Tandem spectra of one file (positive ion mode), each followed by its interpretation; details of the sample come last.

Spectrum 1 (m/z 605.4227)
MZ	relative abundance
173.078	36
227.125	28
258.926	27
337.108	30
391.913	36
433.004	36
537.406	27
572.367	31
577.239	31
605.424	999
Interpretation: Tentative composition C30H62NaO10+. Another ion of the same compound would help confirm this. Eluted at 6.4 min.

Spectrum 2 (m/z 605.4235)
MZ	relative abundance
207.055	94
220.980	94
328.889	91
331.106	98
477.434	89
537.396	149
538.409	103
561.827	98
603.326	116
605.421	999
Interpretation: Tentative composition C30H62NaO10+. Another ion of the same compound would help confirm this. Eluted at 6.5 min.

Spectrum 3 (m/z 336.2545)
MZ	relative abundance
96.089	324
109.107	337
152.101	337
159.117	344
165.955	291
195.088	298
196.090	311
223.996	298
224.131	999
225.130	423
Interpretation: Tentative formulas, best first: C20H34NO3+, score 0.13. Eluted at 7.1 min.

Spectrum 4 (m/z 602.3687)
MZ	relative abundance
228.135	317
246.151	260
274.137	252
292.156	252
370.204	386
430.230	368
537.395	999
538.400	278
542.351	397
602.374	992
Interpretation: Mass differences fit C2H4O2 to 542.351. Eluted at 7.4 min.

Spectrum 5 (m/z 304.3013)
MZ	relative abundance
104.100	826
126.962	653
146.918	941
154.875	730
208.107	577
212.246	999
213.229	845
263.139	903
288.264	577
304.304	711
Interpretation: Tentative composition C21H38N+. This scan alone may not settle the call. Some main peaks are unassigned, so the spectrum may be mixed. Eluted at 7.5 min.

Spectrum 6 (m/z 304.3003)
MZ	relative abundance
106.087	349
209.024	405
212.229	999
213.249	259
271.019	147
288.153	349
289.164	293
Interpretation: Tentative composition C21H38N+. This scan alone may not settle the call. Some main peaks are unassigned, so the spectrum may be mixed. Eluted at 7.6 min.

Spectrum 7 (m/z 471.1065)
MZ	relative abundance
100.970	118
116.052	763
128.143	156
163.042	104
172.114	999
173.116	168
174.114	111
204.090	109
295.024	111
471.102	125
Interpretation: By mass alone: 128.143 C8H18N+. Tentative formulas, best first: C19H23N2O10S+, score 0.18. Eluted at 7.8 min.

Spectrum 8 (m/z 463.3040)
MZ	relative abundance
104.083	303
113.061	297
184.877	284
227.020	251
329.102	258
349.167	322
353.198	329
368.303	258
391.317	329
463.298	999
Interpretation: By mass alone: 104.083 C3H10N3O+. Eluted at 7.8 min.

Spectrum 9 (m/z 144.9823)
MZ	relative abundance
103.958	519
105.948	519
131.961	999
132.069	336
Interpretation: Tentative composition C5H2N2NaS+. This scan alone may not settle the call. Some main peaks are unassigned, so the spectrum may be mixed. Eluted at 7.8 min.

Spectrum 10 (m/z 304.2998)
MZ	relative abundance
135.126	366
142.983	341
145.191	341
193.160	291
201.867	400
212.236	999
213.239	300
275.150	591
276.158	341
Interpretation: Tentative composition C21H38N+. Some main peaks are unassigned, so the spectrum may be mixed. Eluted at 7.9 min.

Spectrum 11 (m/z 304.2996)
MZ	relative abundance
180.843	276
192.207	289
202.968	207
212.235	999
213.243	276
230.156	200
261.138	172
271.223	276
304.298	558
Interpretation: Tentative composition C21H38N+. Some main peaks are unassigned, so the spectrum may be mixed. Eluted at 7.9 min.

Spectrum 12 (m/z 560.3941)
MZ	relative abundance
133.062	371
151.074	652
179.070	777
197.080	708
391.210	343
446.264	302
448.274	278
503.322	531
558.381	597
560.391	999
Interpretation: Tentative composition C31H55NNaO6+. This scan alone may not settle the call. Eluted at 7.9 min.
Peaks: m/z 560.391 C31H55NNaO6+ (precursor); m/z 448.274 C23H39NNaO6+; m/z 391.210 C20H32NaO6+; m/z 151.074 C7H12NaO2+; m/z 133.062 C7H10NaO+

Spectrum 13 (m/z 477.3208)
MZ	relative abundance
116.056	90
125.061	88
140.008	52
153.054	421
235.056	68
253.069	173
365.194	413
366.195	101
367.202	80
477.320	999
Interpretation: Likely formula C26H46O6 ([M+Na]+, ion C26H46NaO6+). This scan alone may not settle the call. Eluted at 8.0 min.
Peaks: m/z 477.320 C26H46NaO6+ (precursor); m/z 365.194 C18H30NaO6+; m/z 125.061 C7H9O2+

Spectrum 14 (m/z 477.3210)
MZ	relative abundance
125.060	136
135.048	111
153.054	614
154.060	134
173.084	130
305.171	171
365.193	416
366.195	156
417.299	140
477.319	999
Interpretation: Likely formula C26H46O6 ([M+Na]+, ion C26H46NaO6+). This scan alone may not settle the call. Eluted at 8.0 min.
Peaks: m/z 477.319 C26H46NaO6+ (precursor); m/z 417.299 C24H42NaO4+ loss of C2H4O2; m/z 365.193 C18H30NaO6+; m/z 305.171 C16H26NaO4+; m/z 125.060 C7H9O2+

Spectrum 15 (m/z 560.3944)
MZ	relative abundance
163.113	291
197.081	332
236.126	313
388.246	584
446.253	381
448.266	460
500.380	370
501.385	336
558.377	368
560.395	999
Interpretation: Likely formula C31H55NO6 ([M+Na]+, ion C31H55NNaO6+). This scan alone may not settle the call. Eluted at 8.0 min.
Peaks: m/z 560.395 C31H55NNaO6+ (precursor); m/z 500.380 C31H50NO4+ loss of H5NaO2; m/z 448.266 C23H39NNaO6+; m/z 446.253 C23H37NNaO6+; m/z 388.246 C21H35NNaO4+; m/z 236.126 C11H19NNaO3+; m/z 163.113 C11H15O+

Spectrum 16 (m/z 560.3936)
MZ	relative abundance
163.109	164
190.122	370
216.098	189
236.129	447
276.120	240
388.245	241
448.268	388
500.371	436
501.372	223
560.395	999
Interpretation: Likely formula C31H55NO6 ([M+Na]+, ion C31H55NNaO6+). This scan alone may not settle the call. Eluted at 8.0 min.
Peaks: m/z 560.395 C31H55NNaO6+ (precursor); m/z 500.371 C29H51NNaO4+ loss of C2H4O2; m/z 448.268 C23H39NNaO6+; m/z 388.245 C21H35NNaO4+; m/z 276.120 C13H19NNaO4+; m/z 216.098 C11H15NNaO2+; m/z 163.109 C9H16NaO+

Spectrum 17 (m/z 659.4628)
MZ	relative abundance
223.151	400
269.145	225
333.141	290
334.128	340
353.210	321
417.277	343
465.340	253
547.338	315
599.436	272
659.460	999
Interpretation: Tentative composition C36H64N2NaO7+. This spectrum alone may not be enough to confirm it. Eluted at 8.0 min.
Peaks: m/z 659.460 C36H64N2NaO7+ (precursor); m/z 599.436 C34H60N2NaO5+ loss of C2H4O2; m/z 547.338 C28H48N2NaO7+; m/z 465.340 C29H46NaO3+; m/z 269.145 C11H22N2NaO4+; m/z 223.151 C17H19+

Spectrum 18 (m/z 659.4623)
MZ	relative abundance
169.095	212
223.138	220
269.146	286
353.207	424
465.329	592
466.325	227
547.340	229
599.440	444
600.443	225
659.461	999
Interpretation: Mass differences fit C2H4O2 to 599.440. Eluted at 8.1 min.

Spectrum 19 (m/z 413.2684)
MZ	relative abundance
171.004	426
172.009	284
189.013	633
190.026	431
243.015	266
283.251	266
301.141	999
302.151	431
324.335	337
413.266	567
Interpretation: Tentatively Diisooctyl phthalate, CC(C)CCCCCOC(=O)c1ccccc1C(=O)OCCCCCC(C)C or a related isomer (C24H38O4, [M+Na]+). Some main peaks are unassigned, so the spectrum may be mixed. Eluted at 8.1 min.

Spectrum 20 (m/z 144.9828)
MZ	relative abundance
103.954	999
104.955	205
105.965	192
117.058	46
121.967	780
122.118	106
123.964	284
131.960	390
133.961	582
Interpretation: Likely inorganic or metal-containing ion. Eluted at 8.1 min.

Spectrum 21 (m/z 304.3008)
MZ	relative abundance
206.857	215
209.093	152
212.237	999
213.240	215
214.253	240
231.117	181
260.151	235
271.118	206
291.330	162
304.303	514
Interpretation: Tentatively Benzododecinium, CCCCCCCCCCCC[N+](C)(C)Cc1ccccc1 or a related isomer (C21H38N, [M]+). Eluted at 8.2 min.

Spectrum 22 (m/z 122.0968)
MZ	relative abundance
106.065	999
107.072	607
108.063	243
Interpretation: Tentatively N,N-Dimethylaniline, CN(C)c1ccccc1 (C8H11N, [M+H]+). Eluted at 8.2 min.
Ranked candidates for C8H11N [M+H]+: N,N-Dimethylaniline, CN(C)c1ccccc1 (51%); 2,4,6-Trimethylpyridine, Cc1cc(C)nc(C)c1 (3%); something else (46%)
Peaks: m/z 106.065 C7H8N+ loss of CH4

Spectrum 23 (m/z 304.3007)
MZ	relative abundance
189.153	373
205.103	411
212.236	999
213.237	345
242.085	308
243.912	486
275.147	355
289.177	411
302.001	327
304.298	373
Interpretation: Tentatively Benzododecinium, CCCCCCCCCCCC[N+](C)(C)Cc1ccccc1 or a related isomer (C21H38N, [M]+). Some main peaks are unassigned, so the spectrum may be mixed. Eluted at 8.2 min.

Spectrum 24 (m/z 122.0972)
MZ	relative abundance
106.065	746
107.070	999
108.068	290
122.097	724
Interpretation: The ion is C8H12N+. This scan alone may not settle the call. Eluted at 8.3 min.

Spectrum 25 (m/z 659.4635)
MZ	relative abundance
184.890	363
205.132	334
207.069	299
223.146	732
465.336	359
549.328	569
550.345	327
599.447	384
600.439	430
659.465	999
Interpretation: Mass differences fit C2H4O2 to 599.447. Eluted at 8.3 min.

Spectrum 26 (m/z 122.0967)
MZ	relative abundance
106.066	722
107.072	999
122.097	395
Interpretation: Tentatively N,N-Dimethylaniline, CN(C)c1ccccc1 (C8H11N, [M+H]+). Class: Pyridines and derivatives. Eluted at 8.3 min.
Ranked candidates for C8H11N [M+H]+: N,N-Dimethylaniline, CN(C)c1ccccc1 (58%); 2,4,6-Trimethylpyridine, Cc1cc(C)nc(C)c1 (5%); something else (37%)
Peaks: m/z 122.097 C8H12N+ (precursor); m/z 106.066 C7H8N+ loss of CH4

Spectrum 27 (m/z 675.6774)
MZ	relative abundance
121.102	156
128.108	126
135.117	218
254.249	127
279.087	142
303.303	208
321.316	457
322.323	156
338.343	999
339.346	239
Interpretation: The ion is C44H87N2O2+. This scan alone may not settle the call. Eluted at 8.3 min.
Peaks: m/z 338.343 C22H44NO+; m/z 321.316 C22H41O+; m/z 254.249 C16H32NO+; m/z 135.117 C10H15+; m/z 128.108 C7H14NO+; m/z 121.102 C9H13+

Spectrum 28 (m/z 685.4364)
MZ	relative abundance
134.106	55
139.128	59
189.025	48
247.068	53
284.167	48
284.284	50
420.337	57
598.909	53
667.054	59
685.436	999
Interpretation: Tentative composition C42H63NaO4P+. Another ion of the same compound would help confirm this. Eluted at 8.3 min.

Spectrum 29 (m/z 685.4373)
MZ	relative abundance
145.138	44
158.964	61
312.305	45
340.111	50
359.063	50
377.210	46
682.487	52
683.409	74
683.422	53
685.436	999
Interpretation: Tentative composition C42H63NaO4P+. Another ion of the same compound would help confirm this. Eluted at 8.3 min.

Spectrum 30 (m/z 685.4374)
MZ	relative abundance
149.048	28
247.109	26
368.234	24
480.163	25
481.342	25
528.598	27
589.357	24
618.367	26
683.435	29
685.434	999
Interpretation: The ion is C42H63NaO4P+. Another ion of the same compound would help confirm this. Eluted at 8.4 min.

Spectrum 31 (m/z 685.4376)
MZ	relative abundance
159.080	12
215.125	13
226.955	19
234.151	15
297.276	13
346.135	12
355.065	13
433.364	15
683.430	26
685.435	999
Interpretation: Tentative composition C42H63NaO4P+. Another ion of the same compound would help confirm this. Eluted at 8.4 min.

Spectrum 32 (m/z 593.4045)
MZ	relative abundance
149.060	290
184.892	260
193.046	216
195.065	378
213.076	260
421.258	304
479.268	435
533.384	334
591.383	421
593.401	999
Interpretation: Tentative composition C32H58NaO8+. This scan alone may not settle the call. Eluted at 8.4 min.
Ranked candidates for C32H58O8 [M+Na]+: tris(2-ethylhexyl) 2-acetyloxypropane-1,2,3-tricarboxylate, CCCCC(CC)COC(=O)CC(CC(=O)OCC(CC)CCCC)(OC(C)=O)C(=O)OCC(CC)CCCC (36%); CC(=O)OC(CC(=O)OCCCCCC(C)C)(CC(=O)OCCCCCC(C)C)C(=O)OCCCCCC(C)C (4%); something else (60%)
Peaks: m/z 593.401 C32H58NaO8+ (precursor); m/z 479.268 C24H40NaO8+; m/z 421.258 C22H38NaO6+; m/z 193.046 C8H10NaO4+; m/z 149.060 C9H9O2+

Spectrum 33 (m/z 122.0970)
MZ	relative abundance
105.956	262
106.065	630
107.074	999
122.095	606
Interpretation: Tentatively N,N-Dimethylaniline, CN(C)c1ccccc1 (C8H11N, [M+H]+). Class: Pyridines and derivatives. Eluted at 8.4 min.
Ranked candidates for C8H11N [M+H]+: N,N-Dimethylaniline, CN(C)c1ccccc1 (57%); 2,4,6-Trimethylpyridine, Cc1cc(C)nc(C)c1 (5%); something else (38%)
Peaks: m/z 122.095 C8H12N+ (precursor); m/z 106.065 C7H8N+ loss of CH4

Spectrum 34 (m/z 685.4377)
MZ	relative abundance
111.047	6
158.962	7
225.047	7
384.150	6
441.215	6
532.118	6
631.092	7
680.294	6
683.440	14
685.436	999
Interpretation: The ion is C42H63NaO4P+. Another ion of the same compound would help confirm this. Eluted at 8.4 min.

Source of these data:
Acquired on: maXis
Preparation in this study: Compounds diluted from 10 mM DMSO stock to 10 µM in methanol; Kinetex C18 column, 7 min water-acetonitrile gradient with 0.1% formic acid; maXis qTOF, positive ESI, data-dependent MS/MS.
This injection: run type: standard; material: natural product library compound MLS001047529; method: Bruker maXis qTOF, positive ESI, C18 reversed phase LC-MS/MS
Study: NIH Natural Products Library
Repository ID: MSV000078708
